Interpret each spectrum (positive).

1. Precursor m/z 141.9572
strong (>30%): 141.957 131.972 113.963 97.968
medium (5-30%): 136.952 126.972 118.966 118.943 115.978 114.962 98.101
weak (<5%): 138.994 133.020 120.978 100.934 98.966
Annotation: Reads as inorganic or metal-containing ion. Confidence 0.80. Retention time: 14.9 min.

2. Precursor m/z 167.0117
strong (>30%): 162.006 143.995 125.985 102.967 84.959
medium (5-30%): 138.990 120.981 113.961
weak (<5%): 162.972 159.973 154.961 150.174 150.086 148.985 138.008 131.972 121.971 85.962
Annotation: Reads as inorganic or metal-containing ion. Confidence 0.80. Retention time: 14.9 min.

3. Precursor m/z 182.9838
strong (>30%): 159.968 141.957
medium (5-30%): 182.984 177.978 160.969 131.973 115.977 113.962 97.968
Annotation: Reads as inorganic or metal-containing ion. Confidence 0.80. Retention time: 14.9 min.

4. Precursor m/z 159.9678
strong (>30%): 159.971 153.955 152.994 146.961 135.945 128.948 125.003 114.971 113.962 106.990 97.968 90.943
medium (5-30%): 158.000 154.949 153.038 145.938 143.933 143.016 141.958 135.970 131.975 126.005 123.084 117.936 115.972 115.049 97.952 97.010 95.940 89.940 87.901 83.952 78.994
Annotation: Reads as inorganic or metal-containing ion. Confidence 0.80. Retention time: 14.9 min.

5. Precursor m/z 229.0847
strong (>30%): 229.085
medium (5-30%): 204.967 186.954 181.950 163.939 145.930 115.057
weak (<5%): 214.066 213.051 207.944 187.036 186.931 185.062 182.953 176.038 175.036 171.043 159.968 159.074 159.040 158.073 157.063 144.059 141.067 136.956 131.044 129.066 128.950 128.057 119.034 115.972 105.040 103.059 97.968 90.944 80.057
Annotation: Ion formula C14H13O3+; adduct and structure open. A better scan would help confirm this. Retention time: 15.0 min.

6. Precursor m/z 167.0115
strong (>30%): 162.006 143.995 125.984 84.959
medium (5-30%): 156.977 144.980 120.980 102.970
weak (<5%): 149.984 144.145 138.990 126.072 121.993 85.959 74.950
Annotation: Reads as inorganic or metal-containing ion. Confidence 0.80. Retention time: 14.8 min.

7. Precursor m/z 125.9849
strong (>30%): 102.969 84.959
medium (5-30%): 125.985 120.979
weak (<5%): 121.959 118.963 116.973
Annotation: Probably not a sample metabolite as such: calcium adduct ion, CaC3H4NO2+. Confidence 0.65. Retention time: 14.9 min.

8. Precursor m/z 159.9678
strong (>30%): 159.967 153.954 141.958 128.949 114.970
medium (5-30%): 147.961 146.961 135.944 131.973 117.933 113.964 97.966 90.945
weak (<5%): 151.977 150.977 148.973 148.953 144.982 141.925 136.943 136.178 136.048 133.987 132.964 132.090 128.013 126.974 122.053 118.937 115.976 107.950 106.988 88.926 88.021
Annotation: Reads as inorganic or metal-containing ion. Confidence 0.80. Retention time: 14.9 min.

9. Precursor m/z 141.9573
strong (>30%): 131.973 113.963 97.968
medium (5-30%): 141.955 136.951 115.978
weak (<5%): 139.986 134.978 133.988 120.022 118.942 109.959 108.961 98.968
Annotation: Reads as inorganic or metal-containing ion. Confidence 0.80. Retention time: 14.9 min.

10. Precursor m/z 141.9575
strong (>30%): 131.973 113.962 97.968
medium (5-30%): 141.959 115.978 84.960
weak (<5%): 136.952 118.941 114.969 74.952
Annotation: Reads as inorganic or metal-containing ion. Confidence 0.80. Retention time: 14.9 min.

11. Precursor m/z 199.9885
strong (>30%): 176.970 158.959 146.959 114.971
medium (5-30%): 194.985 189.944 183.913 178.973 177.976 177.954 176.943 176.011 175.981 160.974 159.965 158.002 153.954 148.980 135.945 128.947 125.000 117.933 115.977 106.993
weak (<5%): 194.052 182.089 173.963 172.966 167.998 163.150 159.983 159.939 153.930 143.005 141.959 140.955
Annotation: Reads as inorganic or metal-containing ion. Confidence 0.80. Retention time: 14.9 min.

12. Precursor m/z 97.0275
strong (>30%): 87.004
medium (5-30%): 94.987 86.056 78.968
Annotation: Ion formula probably C5H5O2+. A better scan would help confirm this. Retention time: 14.9 min.

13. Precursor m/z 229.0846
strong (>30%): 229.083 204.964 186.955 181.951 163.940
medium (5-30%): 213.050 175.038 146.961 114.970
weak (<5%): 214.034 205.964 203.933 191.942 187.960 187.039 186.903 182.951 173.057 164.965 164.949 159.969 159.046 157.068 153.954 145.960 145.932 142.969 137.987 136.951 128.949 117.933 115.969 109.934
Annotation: Ion C14H13O3+, likely [M+H]+ of C14H12O3; structure open. Some main peaks are unassigned, so the spectrum may be mixed. Retention time: 14.9 min.

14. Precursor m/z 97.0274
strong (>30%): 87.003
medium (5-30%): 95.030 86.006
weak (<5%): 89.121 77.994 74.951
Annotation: Ion formula probably C5H5O2+. A better scan would help confirm this. Retention time: 14.8 min.

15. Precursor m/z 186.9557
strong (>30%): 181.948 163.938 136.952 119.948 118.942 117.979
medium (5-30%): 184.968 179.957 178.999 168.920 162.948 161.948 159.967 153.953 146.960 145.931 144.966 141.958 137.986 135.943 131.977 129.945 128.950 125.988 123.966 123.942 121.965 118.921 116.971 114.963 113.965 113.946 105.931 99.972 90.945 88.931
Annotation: Reads as inorganic or metal-containing ion. Confidence 0.80. Retention time: 15.0 min.

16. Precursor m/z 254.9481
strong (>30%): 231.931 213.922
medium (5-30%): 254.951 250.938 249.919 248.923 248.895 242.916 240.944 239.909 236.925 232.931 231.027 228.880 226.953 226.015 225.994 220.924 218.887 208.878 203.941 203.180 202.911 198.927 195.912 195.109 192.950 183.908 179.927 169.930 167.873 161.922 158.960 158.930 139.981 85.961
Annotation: Ion formula probably C7H6Cl3N2O2+. A better scan would help confirm this. Some main peaks are unassigned, so the spectrum may be mixed. Retention time: 14.8 min.

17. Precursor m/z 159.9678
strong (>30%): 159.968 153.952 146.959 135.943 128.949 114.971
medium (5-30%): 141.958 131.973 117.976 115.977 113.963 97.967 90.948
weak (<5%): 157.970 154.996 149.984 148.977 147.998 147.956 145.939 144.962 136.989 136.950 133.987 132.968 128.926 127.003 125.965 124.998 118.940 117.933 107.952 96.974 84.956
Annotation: Reads as inorganic or metal-containing ion. Confidence 0.80. Retention time: 14.9 min.

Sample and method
Organism: Citrus sinensis
MS platform: maXis 4G
Preparation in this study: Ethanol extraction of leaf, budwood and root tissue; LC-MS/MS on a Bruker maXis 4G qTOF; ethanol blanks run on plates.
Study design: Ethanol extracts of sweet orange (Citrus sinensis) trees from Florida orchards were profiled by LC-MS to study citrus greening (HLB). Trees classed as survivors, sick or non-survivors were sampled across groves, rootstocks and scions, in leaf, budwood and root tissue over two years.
Material: Leaf
Genotype: rootstock Cleopatra Mandarin
Setting: orchard grove
Extract: ethanol
Disease rating: 3
Strain: Temple scion
Dataset: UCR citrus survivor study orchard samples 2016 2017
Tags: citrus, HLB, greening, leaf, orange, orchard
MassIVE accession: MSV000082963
